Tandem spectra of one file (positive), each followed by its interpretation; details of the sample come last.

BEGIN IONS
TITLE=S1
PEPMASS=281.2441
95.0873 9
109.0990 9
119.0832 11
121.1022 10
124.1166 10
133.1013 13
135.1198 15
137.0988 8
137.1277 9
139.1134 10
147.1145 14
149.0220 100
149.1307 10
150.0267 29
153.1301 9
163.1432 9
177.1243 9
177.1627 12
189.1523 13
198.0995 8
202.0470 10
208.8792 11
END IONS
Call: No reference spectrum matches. No confident formula. Fragments with one fitting formula: 163.1432 C7H19N2O2+. RT = 712 s

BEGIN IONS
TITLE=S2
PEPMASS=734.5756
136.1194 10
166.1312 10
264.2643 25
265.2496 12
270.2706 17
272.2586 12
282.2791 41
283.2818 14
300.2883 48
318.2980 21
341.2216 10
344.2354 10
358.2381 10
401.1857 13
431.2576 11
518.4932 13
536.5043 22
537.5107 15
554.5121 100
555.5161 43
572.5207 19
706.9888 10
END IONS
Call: Probably HexCer 34:0;O4, C40H79NO10, as [M+H]+. RT = 815 s.
Annotated peaks: m/z 572.5207 C34H70NO5+ (C6H10O5 lost); m/z 554.5121 C34H68NO4+ (C6H12O6 lost); m/z 536.5043 C34H66NO3+ (C6H14O7 lost); m/z 358.2381 C22H32NO3+; m/z 344.2354 C25H30N+; m/z 318.2980 C18H40NO3+; m/z 300.2883 C18H38NO2+; m/z 282.2791 C18H36NO+; m/z 272.2586 C16H34NO2+

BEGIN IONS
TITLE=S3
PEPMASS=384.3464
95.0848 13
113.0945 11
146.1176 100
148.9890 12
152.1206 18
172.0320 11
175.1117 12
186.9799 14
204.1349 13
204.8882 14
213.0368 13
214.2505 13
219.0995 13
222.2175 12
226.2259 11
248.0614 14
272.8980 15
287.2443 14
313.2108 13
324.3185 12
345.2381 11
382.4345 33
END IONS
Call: The ion is C23H46NO3+. Much of the strong signal is not assigned to this ion. RT = 784 s

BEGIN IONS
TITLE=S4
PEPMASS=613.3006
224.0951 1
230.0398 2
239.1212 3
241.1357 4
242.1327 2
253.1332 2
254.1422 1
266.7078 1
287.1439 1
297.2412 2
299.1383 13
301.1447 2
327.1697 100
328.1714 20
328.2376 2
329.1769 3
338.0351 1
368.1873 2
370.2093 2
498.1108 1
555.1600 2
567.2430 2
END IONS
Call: Ion formula probably C35H41N4O6+. Class: Tetrapyrroles and derivatives. RT = 635 s.
Annotated peaks: m/z 327.1697 C19H23N2O3+; m/z 299.1383 C17H19N2O3+

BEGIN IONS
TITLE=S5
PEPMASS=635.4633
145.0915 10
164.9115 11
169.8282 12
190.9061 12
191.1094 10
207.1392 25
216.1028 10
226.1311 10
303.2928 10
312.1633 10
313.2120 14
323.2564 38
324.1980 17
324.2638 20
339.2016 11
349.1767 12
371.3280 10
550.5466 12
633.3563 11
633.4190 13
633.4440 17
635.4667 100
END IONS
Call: The ion is C39H64NaO5+. Another ion of the same compound would help confirm this. RT = 848 s

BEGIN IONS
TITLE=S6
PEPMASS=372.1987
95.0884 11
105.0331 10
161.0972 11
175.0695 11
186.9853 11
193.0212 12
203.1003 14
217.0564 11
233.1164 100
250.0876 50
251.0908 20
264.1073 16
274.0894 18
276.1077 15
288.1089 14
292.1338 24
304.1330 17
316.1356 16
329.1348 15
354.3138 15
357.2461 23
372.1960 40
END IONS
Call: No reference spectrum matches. No confident formula. Losses from the precursor: C4H8 to 316.1356. RT = 749 s

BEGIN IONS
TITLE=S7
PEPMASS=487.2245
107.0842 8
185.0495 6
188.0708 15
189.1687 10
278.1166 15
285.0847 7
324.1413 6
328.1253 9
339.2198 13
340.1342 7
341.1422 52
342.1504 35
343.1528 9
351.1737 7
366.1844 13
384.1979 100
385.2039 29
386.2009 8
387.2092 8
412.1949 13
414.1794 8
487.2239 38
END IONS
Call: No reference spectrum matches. Ranked ion formulas (unconfirmed): C26H35N2O5S+, score 0.09. RT = 621 s

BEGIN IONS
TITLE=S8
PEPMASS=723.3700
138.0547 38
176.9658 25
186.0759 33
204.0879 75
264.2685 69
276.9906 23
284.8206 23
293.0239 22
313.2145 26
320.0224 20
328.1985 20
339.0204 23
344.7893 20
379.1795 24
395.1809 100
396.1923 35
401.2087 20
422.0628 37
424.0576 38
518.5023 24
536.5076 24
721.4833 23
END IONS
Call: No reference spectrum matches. No confident formula. Fragments with one fitting formula: 138.0547 C7H8NO2+. RT = 766 s

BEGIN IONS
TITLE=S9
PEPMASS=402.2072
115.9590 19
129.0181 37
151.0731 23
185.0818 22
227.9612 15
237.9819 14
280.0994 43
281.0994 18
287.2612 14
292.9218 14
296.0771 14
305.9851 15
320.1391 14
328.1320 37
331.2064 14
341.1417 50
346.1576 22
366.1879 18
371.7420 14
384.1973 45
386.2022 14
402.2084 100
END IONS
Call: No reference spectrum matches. No confident formula. Losses from the precursor: H2O to 384.1973. RT = 651 s

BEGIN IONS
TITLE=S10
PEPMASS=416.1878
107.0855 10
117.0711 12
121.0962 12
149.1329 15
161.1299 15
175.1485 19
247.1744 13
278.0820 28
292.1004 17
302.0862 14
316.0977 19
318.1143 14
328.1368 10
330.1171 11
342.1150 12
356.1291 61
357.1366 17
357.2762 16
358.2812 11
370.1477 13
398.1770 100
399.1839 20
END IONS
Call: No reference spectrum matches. No confident formula. Losses from the precursor: H2O to 398.1770. Fragments with one fitting formula: 149.1329 C11H17+, 121.0962 C4H13N2O2+, 107.0855 C8H11+. RT = 611 s

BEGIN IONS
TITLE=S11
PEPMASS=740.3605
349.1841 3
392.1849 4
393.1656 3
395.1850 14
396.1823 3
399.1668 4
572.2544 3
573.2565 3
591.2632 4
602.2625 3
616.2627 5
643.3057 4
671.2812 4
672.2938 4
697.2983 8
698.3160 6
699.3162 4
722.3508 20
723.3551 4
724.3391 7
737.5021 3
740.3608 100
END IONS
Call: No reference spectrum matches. No confident formula. Losses from the precursor: H2O to 722.3508, C5H8 to 672.2938. RT = 792 s

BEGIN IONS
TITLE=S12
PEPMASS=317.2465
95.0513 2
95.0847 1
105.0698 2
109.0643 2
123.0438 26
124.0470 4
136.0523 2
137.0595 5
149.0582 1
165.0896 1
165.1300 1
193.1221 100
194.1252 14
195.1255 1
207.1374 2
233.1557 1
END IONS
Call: C21H33O2+; most likely C21H32O2 as [M+H]+. No structure assigned. RT = 638 s.
Annotated peaks: m/z 193.1221 C12H17O2+ (C9H16 lost); m/z 137.0595 C8H9O2+ (C13H24 lost); m/z 123.0438 C7H7O2+ (C14H26 lost)
Possible structures for C21H32O2 [M+H]+ (probability): 20% cannbigerol, CCCCCc1cc(O)c(CC=C(C)CCC=C(C)C)c(O)c1; 4% CCCCCc1cc(O)c2c(c1)OC(C)(C)CCCC(C)=CC2; 3% CCCCCc1cc(O)c2c(c1)OC1(C)CCCC(C)(C)C1C2; 73% none of these

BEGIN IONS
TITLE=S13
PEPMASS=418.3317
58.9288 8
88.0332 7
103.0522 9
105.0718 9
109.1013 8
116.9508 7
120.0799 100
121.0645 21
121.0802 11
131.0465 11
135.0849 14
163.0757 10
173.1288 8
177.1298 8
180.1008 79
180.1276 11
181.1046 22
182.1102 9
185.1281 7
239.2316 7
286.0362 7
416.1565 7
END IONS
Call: C26H44NO3+; most likely C26H43NO3 as [M+H]+. No structure assigned. Class: Carboxylic acids and derivatives. RT = 780 s.
Annotated peaks: m/z 180.1008 C10H14NO2+; m/z 163.0757 C10H11O2+; m/z 121.0645 C8H9O+; m/z 120.0799 C8H10N+; m/z 109.1013 C8H13+
Possible structures for C26H43NO3 [M+H]+ (probability): 10% 3-(hexadecanoylamino)-4-phenylbutanoic acid, CCCCCCCCCCCCCCCC(=O)NC(CC(=O)O)Cc1ccccc1; 9% methyl (2S)-2-(hexadecanoylamino)-3-phenylpropanoate, CCCCCCCCCCCCCCCC(=O)NC(Cc1ccccc1)C(=O)OC (in silico); 4% Phe-C17:0, CCCCCCCCCCCCCCCCC(=O)NC(Cc1ccccc1)C(=O)O (in silico); 77% none of these

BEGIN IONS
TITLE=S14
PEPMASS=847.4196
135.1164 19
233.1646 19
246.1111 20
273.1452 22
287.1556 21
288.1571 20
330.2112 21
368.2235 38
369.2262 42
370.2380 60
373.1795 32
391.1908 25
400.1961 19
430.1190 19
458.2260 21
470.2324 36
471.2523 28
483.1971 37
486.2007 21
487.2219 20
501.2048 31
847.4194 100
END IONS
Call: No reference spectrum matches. No confident formula. Fragments with one fitting formula: 135.1164 C10H15+. RT = 652 s

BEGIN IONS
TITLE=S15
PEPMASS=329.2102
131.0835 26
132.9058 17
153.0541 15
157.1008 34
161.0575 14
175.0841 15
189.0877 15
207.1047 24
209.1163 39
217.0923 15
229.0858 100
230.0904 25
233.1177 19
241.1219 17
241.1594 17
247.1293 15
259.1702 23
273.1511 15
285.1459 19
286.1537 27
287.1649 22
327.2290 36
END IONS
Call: Ion formula probably C21H29O3+. RT = 688 s

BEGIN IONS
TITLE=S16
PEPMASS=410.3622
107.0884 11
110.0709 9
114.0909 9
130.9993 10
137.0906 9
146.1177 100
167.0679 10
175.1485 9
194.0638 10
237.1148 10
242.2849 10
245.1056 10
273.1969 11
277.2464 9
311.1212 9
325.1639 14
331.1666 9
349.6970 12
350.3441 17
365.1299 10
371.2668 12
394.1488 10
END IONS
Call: Ion formula probably C25H48NO3+. RT = 793 s.
Annotated peaks: m/z 242.2849 C16H36N+ (C9H12O3 lost); m/z 175.1485 C13H19+; m/z 146.1177 C7H16NO2+; m/z 114.0909 C6H12NO+

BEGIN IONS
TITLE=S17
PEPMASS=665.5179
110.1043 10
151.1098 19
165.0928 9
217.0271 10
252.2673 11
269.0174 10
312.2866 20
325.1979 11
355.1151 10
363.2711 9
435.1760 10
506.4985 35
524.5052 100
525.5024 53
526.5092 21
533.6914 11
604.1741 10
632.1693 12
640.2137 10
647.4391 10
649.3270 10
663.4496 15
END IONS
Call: C35H74N2O7P+; most likely C35H73N2O7P as [M+H]+. No structure assigned. A better scan would help confirm this. RT = 774 s.
Annotated peaks: m/z 252.2673 C17H34N+

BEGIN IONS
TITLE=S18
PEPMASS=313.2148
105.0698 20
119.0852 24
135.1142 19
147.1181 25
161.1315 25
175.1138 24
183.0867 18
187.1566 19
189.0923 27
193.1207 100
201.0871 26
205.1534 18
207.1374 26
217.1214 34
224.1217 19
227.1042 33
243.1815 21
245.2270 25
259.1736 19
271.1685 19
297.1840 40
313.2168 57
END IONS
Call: Ion formula probably C21H29O2+. RT = 680 s

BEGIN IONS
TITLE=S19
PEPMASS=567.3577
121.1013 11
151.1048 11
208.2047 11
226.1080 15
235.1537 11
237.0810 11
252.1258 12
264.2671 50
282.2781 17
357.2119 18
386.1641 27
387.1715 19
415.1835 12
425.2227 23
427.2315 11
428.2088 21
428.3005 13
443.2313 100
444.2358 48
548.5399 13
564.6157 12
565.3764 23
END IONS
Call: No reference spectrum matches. No confident formula. Fragments with one fitting formula: 121.1013 C9H13+. RT = 829 s

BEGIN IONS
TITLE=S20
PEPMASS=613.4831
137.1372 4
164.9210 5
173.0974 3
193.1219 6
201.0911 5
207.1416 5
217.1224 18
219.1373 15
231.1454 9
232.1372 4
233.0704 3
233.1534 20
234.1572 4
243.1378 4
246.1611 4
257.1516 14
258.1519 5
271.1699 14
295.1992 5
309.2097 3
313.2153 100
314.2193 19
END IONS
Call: C39H65O5+; most likely C39H64O5 as [M+H]+. No structure assigned. RT = 848 s.
Annotated peaks: m/z 313.2153 C21H29O2+; m/z 271.1699 C18H23O2+; m/z 257.1516 C17H21O2+; m/z 243.1378 C16H19O2+; m/z 233.1534 C15H21O2+; m/z 219.1373 C14H19O2+; m/z 217.1224 C14H17O2+; m/z 201.0911 C13H13O2+; m/z 193.1219 C12H17O2+

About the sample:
Organisms in the study include: Homo sapiens, Rattus norvegicus
Instrument: maXis
Preparation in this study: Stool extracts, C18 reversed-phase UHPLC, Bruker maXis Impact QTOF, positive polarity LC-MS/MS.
Material: stool
Method: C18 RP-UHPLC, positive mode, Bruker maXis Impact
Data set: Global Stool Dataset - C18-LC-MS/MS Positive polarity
